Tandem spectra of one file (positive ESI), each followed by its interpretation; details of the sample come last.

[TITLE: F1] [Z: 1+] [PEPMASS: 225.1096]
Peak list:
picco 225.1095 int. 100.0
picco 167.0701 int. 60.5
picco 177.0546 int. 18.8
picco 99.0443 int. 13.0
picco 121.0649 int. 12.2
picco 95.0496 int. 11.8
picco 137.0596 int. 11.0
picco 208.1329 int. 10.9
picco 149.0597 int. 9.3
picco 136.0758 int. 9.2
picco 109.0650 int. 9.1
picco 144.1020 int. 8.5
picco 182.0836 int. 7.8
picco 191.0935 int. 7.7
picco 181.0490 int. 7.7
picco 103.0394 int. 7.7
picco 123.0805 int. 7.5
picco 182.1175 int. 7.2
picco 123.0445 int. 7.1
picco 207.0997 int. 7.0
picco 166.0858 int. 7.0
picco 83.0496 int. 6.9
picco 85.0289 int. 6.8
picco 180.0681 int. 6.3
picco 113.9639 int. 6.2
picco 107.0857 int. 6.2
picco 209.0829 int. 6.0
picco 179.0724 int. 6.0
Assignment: Tentative composition C10H18NaO4+. Eluted at 35 s.

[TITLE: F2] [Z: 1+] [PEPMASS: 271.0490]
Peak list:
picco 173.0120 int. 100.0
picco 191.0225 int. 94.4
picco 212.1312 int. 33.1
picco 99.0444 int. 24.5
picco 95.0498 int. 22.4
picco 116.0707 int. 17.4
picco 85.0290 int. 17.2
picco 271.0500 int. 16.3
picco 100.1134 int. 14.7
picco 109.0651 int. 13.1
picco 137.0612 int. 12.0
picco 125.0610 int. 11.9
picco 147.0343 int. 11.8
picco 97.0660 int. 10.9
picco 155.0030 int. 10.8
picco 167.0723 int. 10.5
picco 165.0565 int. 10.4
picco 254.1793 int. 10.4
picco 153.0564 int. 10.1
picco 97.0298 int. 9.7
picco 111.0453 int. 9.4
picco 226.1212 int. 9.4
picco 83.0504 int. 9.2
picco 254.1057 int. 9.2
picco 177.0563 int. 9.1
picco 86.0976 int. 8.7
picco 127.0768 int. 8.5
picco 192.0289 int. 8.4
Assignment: Small ions: 116.0707 C5H10NO2+, 109.0651 C7H9O+, 99.0444 C5H7O2+, 95.0498 C6H7O+, 85.0290 C4H5O2+. Eluted at 35 s.

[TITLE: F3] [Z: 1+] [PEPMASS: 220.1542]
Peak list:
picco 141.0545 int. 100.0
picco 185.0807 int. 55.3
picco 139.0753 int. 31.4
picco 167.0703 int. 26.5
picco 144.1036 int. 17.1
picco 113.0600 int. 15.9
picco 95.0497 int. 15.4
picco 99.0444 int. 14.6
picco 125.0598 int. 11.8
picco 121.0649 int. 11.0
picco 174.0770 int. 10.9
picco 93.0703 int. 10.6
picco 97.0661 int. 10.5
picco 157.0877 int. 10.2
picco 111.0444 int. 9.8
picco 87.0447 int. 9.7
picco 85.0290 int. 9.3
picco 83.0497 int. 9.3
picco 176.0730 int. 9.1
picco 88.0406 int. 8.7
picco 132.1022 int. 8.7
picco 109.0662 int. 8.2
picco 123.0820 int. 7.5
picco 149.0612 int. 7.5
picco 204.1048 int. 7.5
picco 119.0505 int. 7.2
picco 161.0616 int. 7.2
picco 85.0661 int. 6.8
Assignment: Ion formula C10H22NO4+; adduct and structure open. This scan alone may not settle the call. Much of the strong signal is not assigned to this ion. Eluted at 35 s.

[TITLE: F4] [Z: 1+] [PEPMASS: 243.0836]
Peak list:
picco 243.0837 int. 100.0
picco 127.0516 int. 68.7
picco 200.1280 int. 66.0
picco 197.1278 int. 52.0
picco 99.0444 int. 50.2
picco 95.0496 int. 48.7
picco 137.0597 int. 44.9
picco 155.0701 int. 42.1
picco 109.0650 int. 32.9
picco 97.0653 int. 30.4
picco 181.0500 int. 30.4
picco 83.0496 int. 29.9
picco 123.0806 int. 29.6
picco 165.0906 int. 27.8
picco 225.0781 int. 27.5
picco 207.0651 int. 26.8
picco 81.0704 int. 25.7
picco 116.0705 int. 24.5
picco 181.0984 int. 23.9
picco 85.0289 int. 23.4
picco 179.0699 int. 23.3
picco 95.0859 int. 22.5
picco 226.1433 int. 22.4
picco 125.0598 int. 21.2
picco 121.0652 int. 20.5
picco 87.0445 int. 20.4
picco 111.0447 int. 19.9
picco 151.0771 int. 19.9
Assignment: Small ions: 99.0444 C5H7O2+, 97.0653 C6H9O+, 87.0445 C4H7O2+, 85.0289 C4H5O2+, 83.0496 C5H7O+, 81.0704 C6H9+. Eluted at 36 s.

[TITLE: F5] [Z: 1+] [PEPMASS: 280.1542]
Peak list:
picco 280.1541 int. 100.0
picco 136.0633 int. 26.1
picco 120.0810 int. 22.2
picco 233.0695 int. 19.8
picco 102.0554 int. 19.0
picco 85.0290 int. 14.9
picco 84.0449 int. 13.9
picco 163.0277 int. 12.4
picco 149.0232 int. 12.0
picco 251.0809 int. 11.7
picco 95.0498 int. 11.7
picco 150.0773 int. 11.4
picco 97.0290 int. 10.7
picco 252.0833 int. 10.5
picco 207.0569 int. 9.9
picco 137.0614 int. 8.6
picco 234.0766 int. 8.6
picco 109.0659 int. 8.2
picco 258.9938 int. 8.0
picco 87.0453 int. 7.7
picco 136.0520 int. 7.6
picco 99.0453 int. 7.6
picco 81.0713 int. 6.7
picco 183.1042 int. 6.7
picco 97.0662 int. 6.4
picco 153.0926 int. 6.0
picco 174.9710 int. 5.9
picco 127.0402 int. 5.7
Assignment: Tentative composition C15H22NO4+. Eluted at 37 s.

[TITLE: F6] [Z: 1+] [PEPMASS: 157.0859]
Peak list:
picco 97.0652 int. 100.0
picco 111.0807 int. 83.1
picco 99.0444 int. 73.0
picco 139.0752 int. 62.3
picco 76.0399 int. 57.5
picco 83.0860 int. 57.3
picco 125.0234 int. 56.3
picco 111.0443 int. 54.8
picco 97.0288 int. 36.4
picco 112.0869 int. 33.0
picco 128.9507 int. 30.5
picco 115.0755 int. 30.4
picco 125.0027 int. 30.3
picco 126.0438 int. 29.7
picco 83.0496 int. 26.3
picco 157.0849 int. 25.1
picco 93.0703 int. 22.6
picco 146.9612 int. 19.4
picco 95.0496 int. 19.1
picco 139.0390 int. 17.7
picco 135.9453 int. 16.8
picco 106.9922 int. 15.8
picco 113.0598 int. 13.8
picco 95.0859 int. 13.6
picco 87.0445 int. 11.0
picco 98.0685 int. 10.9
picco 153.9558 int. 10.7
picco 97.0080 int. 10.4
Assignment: C8H13O3+; most likely C8H12O3 as [M+H]+. No structure assigned. This scan alone may not settle the call. (p = 0.90). Eluted at 38 s.
Fragment ions: m/z 157.0849 C8H13O3+ (precursor); m/z 139.0752 C8H11O2+ (H2O lost); m/z 115.0755 C6H11O2+ (C2H2O lost); m/z 113.0598 C6H9O2+ (C2H4O lost); m/z 111.0807 C7H11O+ (CH2O2 lost); m/z 111.0443 C6H7O2+ (C2H6O lost); m/z 99.0444 C5H7O2+ (C3H6O lost); m/z 97.0652 C6H9O+ (C2H4O2 lost); m/z 97.0288 C5H5O2+ (C3H8O lost); m/z 95.0859 C7H11+ (CH2O3 lost); m/z 95.0496 C6H7O+ (C2H6O2 lost); m/z 93.0703 C7H9+ (CH2O2 + H2O lost); m/z 87.0445 C4H7O2+ (C4H6O lost); m/z 83.0860 C6H11+ (C2H2O3 lost); m/z 83.0496 C5H7O+ (C3H6O2 lost)

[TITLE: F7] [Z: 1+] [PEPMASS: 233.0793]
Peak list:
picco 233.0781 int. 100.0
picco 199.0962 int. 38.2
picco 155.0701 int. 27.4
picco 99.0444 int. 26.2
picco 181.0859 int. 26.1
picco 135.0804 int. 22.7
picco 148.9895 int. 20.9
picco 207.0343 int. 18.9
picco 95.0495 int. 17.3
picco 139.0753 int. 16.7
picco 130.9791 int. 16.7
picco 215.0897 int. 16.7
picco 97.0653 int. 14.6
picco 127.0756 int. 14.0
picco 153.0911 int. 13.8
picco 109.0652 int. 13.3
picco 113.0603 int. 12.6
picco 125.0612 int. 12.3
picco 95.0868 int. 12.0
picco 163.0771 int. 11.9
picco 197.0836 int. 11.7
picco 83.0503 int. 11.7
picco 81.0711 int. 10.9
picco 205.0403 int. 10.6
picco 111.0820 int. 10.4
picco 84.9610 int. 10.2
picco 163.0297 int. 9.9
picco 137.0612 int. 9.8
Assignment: Tentative composition C11H14NaO4+. This spectrum alone may not be enough to confirm it. Eluted at 38 s.

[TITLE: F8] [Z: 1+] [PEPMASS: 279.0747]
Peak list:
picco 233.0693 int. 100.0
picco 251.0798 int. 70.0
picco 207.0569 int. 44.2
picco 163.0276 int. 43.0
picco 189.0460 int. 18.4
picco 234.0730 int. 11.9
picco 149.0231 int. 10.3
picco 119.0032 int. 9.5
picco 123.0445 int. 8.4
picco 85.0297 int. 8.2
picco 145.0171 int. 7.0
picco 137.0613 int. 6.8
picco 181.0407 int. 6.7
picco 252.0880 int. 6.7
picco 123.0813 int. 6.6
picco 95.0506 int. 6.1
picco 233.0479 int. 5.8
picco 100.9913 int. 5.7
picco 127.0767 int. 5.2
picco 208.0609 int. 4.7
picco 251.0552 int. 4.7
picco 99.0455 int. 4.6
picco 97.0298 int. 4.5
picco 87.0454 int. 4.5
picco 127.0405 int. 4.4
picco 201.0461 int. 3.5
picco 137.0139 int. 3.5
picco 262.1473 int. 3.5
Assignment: Reads as metal adduct ion. (p = 0.60). Eluted at 39 s.

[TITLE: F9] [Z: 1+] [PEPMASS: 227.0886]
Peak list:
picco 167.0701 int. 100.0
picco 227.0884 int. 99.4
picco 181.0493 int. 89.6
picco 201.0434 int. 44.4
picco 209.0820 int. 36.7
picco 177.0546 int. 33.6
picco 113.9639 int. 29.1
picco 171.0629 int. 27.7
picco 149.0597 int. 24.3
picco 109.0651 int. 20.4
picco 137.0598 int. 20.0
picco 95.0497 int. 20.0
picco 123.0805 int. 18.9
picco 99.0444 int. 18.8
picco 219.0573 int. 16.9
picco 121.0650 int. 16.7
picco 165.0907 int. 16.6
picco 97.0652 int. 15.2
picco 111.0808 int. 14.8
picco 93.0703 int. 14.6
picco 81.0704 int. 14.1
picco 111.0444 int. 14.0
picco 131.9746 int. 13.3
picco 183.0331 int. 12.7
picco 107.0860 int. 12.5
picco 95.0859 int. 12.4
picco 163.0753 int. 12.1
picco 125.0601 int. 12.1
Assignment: Small ions: 111.0808 C7H11O+, 99.0444 C5H7O2+, 97.0652 C6H9O+, 95.0859 C7H11+, 81.0704 C6H9+. Eluted at 41 s.

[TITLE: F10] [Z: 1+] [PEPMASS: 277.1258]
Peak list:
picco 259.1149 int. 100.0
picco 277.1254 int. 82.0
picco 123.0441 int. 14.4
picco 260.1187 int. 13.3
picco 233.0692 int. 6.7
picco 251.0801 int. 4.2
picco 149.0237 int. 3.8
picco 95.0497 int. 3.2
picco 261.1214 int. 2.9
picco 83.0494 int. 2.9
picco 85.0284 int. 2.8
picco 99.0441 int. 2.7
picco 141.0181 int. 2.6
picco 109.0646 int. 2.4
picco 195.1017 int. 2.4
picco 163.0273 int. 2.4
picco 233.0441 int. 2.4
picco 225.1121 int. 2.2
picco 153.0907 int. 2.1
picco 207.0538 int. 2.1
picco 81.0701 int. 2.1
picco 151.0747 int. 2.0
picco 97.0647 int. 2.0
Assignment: C10H22NaO7+; most likely C10H22O7 as [M+Na]+. No structure assigned. (p = 0.73). Eluted at 41 s.
Candidates for C10H22O7 [M+Na]+, with the chance of each: Dipentaerythritol, OCC(CO)(CO)COCC(CO)(CO)CO (10%); something else (90%)
Fragment ions: m/z 277.1254 C10H22NaO7+ (precursor); m/z 259.1149 C10H20NaO6+ (H2O lost); m/z 123.0441 C7H7O2+

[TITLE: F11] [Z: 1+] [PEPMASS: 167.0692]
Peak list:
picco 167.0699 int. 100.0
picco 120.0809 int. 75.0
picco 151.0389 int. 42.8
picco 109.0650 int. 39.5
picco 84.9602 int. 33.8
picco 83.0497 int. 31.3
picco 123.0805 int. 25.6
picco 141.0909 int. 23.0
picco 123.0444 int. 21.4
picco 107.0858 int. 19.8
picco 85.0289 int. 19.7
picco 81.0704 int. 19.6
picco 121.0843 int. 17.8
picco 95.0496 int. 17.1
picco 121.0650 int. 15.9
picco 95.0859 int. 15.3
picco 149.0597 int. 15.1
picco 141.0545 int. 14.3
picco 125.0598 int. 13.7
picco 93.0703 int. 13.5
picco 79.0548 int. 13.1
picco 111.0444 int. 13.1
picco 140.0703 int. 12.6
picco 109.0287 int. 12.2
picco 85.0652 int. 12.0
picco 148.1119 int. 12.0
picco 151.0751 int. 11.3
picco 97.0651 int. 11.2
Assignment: Precursor loses H2O to 149.0597, C2H2O to 125.0598, CH2O2 to 121.0650. Small ions: 141.0545 C7H9O3+, 125.0598 C7H9O2+, 123.0444 C7H7O2+, 121.0650 C8H9O+, 111.0444 C6H7O2+, 109.0650 C7H9O+, 109.0287 C6H5O2+, 107.0858 C8H11+, 97.0651 C6H9O+, 95.0859 C7H11+, 95.0496 C6H7O+, 93.0703 C7H9+, 85.0652 C5H9O+, 85.0289 C4H5O2+, 83.0497 C5H7O+, 81.0704 C6H9+, 79.0548 C6H7+. Eluted at 42 s.

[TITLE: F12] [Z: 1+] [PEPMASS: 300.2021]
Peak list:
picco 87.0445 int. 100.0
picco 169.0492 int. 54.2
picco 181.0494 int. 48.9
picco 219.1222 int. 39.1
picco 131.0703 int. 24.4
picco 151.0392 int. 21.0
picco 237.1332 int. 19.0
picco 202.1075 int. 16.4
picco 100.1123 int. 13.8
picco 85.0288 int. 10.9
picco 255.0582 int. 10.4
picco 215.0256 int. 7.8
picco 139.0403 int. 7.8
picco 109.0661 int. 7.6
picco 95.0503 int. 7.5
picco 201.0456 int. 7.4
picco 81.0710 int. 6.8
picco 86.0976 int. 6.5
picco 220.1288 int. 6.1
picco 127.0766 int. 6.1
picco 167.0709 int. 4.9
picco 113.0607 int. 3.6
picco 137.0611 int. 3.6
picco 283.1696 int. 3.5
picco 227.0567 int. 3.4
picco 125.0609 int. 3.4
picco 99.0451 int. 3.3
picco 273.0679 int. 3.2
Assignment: [M+NH4]+ of C12H26O7; best candidate, uncertain: Hexaethylene glycol, OCCOCCOCCOCCOCCOCCO. This scan alone may not settle the call. (p = 0.56). Eluted at 42 s.
Candidates for C12H26O7 [M+NH4]+, with the chance of each: Hexaethylene glycol, OCCOCCOCCOCCOCCOCCO (56%); something else (44%)
Fragment ions: m/z 237.1332 C10H21O6+ (C2H9NO lost); m/z 219.1222 C10H19O5+ (C2H11NO2 lost); m/z 202.1075 C9H16NO4+ (C3H14O3 lost); m/z 131.0703 C6H11O3+; m/z 87.0445 C4H7O2+; m/z 85.0288 C4H5O2+

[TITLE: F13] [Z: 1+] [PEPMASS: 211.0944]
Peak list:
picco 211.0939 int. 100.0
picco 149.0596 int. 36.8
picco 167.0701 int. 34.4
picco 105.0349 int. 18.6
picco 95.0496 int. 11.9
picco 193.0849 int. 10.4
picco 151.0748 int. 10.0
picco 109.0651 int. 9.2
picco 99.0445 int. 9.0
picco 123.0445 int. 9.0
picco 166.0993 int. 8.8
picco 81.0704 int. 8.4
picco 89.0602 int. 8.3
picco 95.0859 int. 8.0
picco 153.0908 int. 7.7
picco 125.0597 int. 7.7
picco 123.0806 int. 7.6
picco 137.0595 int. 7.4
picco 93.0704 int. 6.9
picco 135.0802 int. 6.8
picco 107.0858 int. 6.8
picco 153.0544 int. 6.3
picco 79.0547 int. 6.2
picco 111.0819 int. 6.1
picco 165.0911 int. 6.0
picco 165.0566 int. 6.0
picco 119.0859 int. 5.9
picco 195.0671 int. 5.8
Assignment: Tentative composition C9H16NaO4+. This spectrum alone may not be enough to confirm it. Eluted at 43 s.

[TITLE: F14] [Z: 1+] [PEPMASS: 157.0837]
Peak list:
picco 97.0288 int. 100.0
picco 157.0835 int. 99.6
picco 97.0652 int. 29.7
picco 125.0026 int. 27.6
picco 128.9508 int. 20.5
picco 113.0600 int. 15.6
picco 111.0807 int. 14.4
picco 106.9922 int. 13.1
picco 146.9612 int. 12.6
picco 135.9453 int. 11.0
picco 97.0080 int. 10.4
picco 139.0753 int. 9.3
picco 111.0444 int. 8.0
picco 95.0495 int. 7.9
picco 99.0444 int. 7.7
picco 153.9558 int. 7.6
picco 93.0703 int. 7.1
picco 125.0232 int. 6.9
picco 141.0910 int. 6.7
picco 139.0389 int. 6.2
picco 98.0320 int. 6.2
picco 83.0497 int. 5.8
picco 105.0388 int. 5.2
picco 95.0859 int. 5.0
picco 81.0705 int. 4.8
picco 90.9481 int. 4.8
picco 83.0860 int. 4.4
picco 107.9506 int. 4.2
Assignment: Tentative composition C6H14NaO3+. This spectrum alone may not be enough to confirm it. Much of the strong signal is not assigned to this ion. Eluted at 44 s.

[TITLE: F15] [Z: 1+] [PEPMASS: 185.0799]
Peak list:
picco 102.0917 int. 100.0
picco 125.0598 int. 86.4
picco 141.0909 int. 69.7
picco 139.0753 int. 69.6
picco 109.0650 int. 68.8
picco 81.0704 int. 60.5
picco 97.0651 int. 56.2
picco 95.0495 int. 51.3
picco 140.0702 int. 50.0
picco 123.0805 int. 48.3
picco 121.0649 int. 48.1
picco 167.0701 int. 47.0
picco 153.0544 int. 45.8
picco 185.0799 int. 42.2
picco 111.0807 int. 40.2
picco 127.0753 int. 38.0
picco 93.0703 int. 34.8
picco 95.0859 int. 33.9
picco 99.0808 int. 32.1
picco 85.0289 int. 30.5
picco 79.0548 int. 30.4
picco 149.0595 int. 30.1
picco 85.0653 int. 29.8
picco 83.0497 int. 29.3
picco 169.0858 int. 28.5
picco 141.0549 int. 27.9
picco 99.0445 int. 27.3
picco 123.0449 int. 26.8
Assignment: C9H13O4+; most likely C9H12O4 as [M+H]+. No structure assigned. (p = 0.78). Eluted at 44 s.
Candidates for C9H12O4 [M+H]+, with the chance of each: Vanylglycol, COc1cc(C(O)CO)ccc1O (15%); something else (85%)
Fragment ions: m/z 185.0799 C9H13O4+ (precursor); m/z 167.0701 C9H11O3+ (H2O lost); m/z 153.0544 C8H9O3+ (CH4O lost); m/z 149.0595 C9H9O2+ (2 H2O lost); m/z 141.0909 C8H13O2+ (CO2 lost); m/z 141.0549 C7H9O3+ (C2H4O lost); m/z 139.0753 C8H11O2+ (CH2O2 lost); m/z 127.0753 C7H11O2+ (C2H2O2 lost); m/z 125.0598 C7H9O2+ (C2H4O2 lost); m/z 123.0449 C7H7O2+ (C2H6O2 lost); m/z 121.0649 C8H9O+ (CH2O2 + H2O lost); m/z 111.0807 C7H11O+ (C2H2O3 lost); m/z 109.0650 C7H9O+ (C2H4O3 lost); m/z 99.0808 C6H11O+ (C3H2O3 lost); m/z 99.0445 C5H7O2+ (C4H6O2 lost); m/z 97.0651 C6H9O+ (C3H4O3 lost); m/z 95.0859 C7H11+ (C2H2O4 lost); m/z 95.0495 C6H7O+ (C3H6O3 lost); m/z 93.0703 C7H9+ (C2H4O4 lost); m/z 85.0653 C5H9O+; m/z 85.0289 C4H5O2+; m/z 83.0497 C5H7O+; m/z 81.0704 C6H9+; m/z 79.0548 C6H7+

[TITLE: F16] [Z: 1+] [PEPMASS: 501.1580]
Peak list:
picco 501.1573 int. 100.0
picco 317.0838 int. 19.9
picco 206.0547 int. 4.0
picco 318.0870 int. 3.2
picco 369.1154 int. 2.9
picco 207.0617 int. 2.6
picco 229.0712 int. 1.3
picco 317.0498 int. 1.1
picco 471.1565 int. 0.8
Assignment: Tentatively COc1cc(OC)c(OC2OC(COC3OCC(O)(CO)C3O)C(O)C(O)C2O)c(OC)c1 or a related isomer (C20H30O13, [M+Na]+). (p = 0.51). Eluted at 45 s.
Fragment ions: m/z 501.1573 C20H30NaO13+ (precursor); m/z 369.1154 C15H22NaO9+; m/z 317.0838 C11H18NaO9+; m/z 317.0498 C12H13O10+; m/z 229.0712 C10H13O6+; m/z 206.0547 C9H11NaO4+•

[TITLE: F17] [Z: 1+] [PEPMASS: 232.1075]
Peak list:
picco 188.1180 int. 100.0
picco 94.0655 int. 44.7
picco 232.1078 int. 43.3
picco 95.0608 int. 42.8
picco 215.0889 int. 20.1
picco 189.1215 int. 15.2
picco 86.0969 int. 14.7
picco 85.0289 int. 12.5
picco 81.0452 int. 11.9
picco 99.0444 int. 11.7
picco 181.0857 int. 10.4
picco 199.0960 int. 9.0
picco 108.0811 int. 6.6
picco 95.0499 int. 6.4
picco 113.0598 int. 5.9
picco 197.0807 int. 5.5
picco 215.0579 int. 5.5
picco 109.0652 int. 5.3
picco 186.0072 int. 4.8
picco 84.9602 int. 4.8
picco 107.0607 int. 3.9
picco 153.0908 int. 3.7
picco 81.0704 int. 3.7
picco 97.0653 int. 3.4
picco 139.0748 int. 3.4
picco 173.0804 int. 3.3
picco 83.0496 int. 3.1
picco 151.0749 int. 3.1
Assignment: Tentative composition C12H14N3O2+. This spectrum alone may not be enough to confirm it. (p = 0.82). Eluted at 45 s.
Fragment ions: m/z 232.1078 C12H14N3O2+ (precursor); m/z 188.1180 C11H14N3+ (CO2 lost); m/z 113.0598 C6H9O2+; m/z 109.0652 C7H9O+; m/z 108.0811 C7H10N+; m/z 99.0444 C5H7O2+; m/z 95.0608 C5H7N2+; m/z 95.0499 C6H7O+; m/z 94.0655 C6H8N+; m/z 85.0289 C4H5O2+; m/z 81.0452 C4H5N2+

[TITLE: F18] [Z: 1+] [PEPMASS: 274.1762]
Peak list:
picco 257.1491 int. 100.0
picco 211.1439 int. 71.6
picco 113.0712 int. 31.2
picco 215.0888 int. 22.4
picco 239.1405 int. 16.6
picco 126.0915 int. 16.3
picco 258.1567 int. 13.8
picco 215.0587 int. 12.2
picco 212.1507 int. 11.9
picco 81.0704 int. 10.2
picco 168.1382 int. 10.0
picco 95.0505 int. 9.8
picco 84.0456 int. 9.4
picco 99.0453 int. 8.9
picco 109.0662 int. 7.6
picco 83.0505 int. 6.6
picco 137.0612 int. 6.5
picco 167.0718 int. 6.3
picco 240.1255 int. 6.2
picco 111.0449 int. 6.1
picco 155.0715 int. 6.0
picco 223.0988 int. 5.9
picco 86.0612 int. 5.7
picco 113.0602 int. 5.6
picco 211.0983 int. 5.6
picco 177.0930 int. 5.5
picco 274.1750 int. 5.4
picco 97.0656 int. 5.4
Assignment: Precursor loses NH3 to 257.1491, H2O + NH3 to 239.1405. Candidate ion formulas, none certain: C12H24N3O4+ 0.96. The first would be C12H23N3O4 as [M+H]+. Under C12H24N3O4+: peaks explained: 257.1491 C12H21N2O4+, 211.1439 C11H19N2O2+, 168.1382 C10H18NO+, 126.0915 C7H12NO+, 113.0712 C5H9N2O+, 113.0602 C6H9O2+, 111.0449 C6H7O2+, 97.0656 C6H9O+, 81.0704 C6H9+. Eluted at 45 s.

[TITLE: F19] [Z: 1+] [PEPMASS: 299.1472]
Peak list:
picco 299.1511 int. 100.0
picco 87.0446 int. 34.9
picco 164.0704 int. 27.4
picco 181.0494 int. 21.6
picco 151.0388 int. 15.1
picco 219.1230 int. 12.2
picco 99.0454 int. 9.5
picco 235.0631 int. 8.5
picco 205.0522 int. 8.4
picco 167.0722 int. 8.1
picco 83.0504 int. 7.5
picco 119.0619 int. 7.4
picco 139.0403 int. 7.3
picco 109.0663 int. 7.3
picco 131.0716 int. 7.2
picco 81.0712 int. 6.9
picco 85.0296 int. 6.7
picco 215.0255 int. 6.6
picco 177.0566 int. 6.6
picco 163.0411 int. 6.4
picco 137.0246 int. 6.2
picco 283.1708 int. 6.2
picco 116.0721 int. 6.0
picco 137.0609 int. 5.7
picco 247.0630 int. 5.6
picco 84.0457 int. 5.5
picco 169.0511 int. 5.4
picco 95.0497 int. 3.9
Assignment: Small ions: 95.0497 C6H7O+, 87.0446 C4H7O2+. Eluted at 46 s.

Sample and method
Study organism: Bike
Instrument: Q Exactive
Preparation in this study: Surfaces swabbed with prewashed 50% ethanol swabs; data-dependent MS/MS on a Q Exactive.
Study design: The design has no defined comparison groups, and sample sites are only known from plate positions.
Material: swab of bike, helmet or lock surface
Setting: bike and helmet surfaces
Extract: 50% ethanol swab
Title: Wide MS Course Human Habitat Group 1
